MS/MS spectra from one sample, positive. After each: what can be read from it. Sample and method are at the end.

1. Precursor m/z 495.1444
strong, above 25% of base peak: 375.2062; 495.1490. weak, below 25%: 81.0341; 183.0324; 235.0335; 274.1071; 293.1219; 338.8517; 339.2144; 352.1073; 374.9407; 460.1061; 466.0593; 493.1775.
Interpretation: Low-mass fragments fit 81.0341 C5H5O+. Formula: undetermined. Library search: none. Eluted at 137 s.

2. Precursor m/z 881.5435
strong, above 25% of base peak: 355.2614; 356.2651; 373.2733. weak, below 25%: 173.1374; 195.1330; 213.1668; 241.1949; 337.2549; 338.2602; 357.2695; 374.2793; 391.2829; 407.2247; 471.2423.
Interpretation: Ion formula probably C49H78NaO12+. Another ion of the same compound would help confirm this. Eluted at 244 s.
Assigned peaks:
  241.1949 C18H25+
  337.2549 C24H33O+
  338.2602 C22H35NaO+•
  355.2614 C22H36NaO2+
  373.2733 C22H38NaO3+
  391.2829 C22H40NaO4+
  407.2247 C26H31O4+

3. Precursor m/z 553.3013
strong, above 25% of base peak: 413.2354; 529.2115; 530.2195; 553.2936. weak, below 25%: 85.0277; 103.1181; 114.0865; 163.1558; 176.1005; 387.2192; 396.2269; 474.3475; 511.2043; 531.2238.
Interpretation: Low-mass fragments fit 163.1558 C6H19N4O+. Formula: undetermined. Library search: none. Eluted at 271 s.

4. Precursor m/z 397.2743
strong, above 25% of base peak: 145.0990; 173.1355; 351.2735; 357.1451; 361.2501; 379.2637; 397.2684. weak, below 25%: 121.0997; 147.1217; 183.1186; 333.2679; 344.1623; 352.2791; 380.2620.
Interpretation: Losses from the precursor: H2O to 379.2637. Formula: undetermined. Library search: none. Eluted at 330 s.

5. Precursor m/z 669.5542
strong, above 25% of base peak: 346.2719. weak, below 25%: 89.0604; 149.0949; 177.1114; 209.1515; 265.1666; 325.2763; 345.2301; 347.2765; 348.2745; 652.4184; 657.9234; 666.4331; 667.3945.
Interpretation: Ion formula probably C40H74N2NaO4+. Eluted at 389 s.
Assigned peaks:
  325.2763 C20H37O3+
  346.2719 C20H37NNaO2+

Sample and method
Organism: Homo sapiens
Instrument: maXis impact HD
Study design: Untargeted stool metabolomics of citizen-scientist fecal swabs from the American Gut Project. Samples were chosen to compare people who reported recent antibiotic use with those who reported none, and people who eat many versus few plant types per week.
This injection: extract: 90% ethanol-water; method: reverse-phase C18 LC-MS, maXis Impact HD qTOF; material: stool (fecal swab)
Dataset: American Gut Phase 1 - Metabolomics
Repository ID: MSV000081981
